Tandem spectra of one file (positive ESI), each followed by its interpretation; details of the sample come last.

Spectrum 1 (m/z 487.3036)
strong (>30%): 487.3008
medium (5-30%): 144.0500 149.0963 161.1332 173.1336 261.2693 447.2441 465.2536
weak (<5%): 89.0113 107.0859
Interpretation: Low-mass fragments fit 149.0963 C10H13O+, 107.0859 C8H11+. Formula: undetermined. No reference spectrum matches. RT = 274 s

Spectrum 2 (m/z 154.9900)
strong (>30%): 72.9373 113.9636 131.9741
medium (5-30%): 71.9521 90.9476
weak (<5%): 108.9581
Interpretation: Likely inorganic or metal-containing ion. RT = 276 s

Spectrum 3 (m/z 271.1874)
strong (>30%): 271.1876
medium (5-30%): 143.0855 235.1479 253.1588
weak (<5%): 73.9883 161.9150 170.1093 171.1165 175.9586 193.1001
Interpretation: Formula: undetermined. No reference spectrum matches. RT = 278 s

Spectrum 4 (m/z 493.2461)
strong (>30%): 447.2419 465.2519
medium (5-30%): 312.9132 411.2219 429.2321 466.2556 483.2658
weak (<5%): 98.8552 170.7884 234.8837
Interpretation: Neutral losses: CO to 465.2519, CH2O2 to 447.2419. Formula: undetermined. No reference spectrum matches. RT = 280 s

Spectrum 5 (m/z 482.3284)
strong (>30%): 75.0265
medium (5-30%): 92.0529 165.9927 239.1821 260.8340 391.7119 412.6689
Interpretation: [M+H]+ of C27H47NO4S; a weak lead is CSCCNC(=O)CCC(C)C1CCC2C3C(O)C(O)C4CC(O)CCC4(C)C3CCC12C or something close to it. Class: Steroids and steroid derivatives. A better scan would help confirm this. RT = 282 s.
Assigned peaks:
  239.1821 C15H27S+
  92.0529 C3H10NS+
  75.0265 C3H7S+
Chance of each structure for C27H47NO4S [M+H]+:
  37% CSCCNC(=O)CCC(C)C1CCC2C3C(O)C(O)C4CC(O)CCC4(C)C3CCC12C
  21% CSCCNC(=O)CCC(C)C1CCC2C3C(O)CC4CC(O)CCC4(C)C3CC(O)C12C
  42% not listed

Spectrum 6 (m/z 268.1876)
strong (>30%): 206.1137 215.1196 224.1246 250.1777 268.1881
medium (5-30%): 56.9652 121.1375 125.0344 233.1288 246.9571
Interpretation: Tentative composition C13H27NNaO3+. A better scan would help confirm this. RT = 283 s

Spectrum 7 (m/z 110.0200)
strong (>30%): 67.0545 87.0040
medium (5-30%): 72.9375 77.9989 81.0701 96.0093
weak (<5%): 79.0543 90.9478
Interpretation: Formula: undetermined. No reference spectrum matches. RT = 284 s

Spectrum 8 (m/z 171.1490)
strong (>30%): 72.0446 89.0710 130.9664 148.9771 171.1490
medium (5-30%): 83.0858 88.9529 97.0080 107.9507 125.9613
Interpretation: Tentative composition C9H19N2O+. RT = 285 s

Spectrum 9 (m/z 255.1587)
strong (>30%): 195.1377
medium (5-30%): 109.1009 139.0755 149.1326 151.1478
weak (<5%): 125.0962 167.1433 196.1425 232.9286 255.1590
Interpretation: Likely formula C14H22O4 ([M+H]+, ion C14H23O4+). RT = 287 s.
Assigned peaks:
  255.1590 precursor
  195.1377 C12H19O2+
  167.1433 C11H19O+
  151.1478 C11H19+
  149.1326 C11H17+
  139.0755 C8H11O2+
  109.1009 C8H13+

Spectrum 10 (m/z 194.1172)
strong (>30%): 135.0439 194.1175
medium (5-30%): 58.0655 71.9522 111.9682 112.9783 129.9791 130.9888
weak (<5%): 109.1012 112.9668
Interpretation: Likely formula C11H16NO2 ([M]+, ion C11H16NO2+). RT = 290 s.
Assigned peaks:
  194.1175 precursor
  135.0439 C8H7O2+
  58.0655 C3H8N+
Chance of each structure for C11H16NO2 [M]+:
  48% (4-carboxyphenyl)methyl-trimethylazanium, C[N+](C)(C)Cc1ccc(C(=O)O)cc1
  3% (3-carboxyphenyl)methyl-trimethylazanium, C[N+](C)(C)Cc1cccc(C(=O)O)c1
  49% not listed

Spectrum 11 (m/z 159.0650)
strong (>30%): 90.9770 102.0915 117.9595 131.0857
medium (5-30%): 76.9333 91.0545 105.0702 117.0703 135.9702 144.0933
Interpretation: Likely inorganic or metal-containing ion. A better scan would help confirm this. RT = 298 s

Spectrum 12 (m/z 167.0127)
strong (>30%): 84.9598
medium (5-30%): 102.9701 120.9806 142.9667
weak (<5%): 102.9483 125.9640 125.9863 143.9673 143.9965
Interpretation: Likely inorganic or metal-containing ion. RT = 299 s

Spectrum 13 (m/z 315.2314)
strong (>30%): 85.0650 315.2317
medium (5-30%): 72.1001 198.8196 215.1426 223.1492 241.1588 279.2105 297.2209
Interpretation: The ion is C21H31O2+. Class: Steroids and steroid derivatives. RT = 300 s.
Assigned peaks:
  315.2317 precursor
  297.2209 C21H29O+
  279.2105 C21H27+
  241.1588 C17H21O+
  215.1426 C15H19O+
  85.0650 C5H9O+
Chance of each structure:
  30% Alfaxalone, CC(=O)C1CCC2C3CCC4CC(O)CCC4(C)C3C(=O)CC12C as [M+H-H2O]+
  25% 7-Dehydropregnenolone, CC(=O)C1CCC2C3=CC=C4CC(O)CCC4(C)C3CCC12C as [M+H]+
  45% not listed

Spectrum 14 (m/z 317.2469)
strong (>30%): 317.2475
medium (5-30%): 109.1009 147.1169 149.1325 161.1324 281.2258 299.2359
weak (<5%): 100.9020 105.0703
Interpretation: [M+H]+ of C21H32O2; a weak lead is pregnenolone, CC(=O)C1CCC2C3CC=C4CC(O)CCC4(C)C3CCC12C or something close to it. RT = 303 s.
Assigned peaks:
  317.2475 precursor
  299.2359 C21H31O+
  281.2258 C21H29+
  161.1324 C12H17+
  149.1325 C11H17+
  147.1169 C11H15+
  109.1009 C8H13+
  105.0703 C8H9+
Chance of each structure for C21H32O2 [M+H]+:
  24% pregnenolone, CC(=O)C1CCC2C3CC=C4CC(O)CCC4(C)C3CCC12C
  11% C=CC12CCC(O)CC1=CCC1C2CCC2(C)C1CCC2(C)O
  9% Methylstenbolone, CC1=CC2(C)C(CCC3C2CCC2(C)C3CCC2(C)O)CC1=O
  6% CC=C1CCC2C3CCC4CC(O)CCC4(C)C3C(=O)CC12C
  5% 3-Ethynyl-5alpha-androstane-3beta,17beta-diol, C#CC1(O)CCC2(C)C(CCC3C4CCC(O)C4(C)CCC32)C1
  45% not listed

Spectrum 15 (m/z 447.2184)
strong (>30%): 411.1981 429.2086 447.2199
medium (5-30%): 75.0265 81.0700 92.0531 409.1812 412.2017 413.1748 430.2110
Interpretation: Neutral losses: H2O to 429.2086, 2 H2O to 411.1981. Low-mass fragments fit 81.0700 C6H9+. Formula: undetermined. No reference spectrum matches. RT = 308 s

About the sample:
Sample origin: Rattus norvegicus
Mass spectrometer: Q Exactive
Setting: site MI
Method: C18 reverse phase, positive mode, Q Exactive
Extract: 50% MeOH
Material: cecum
Study: CMI - SEED - Cecum Metabolomics
Accession: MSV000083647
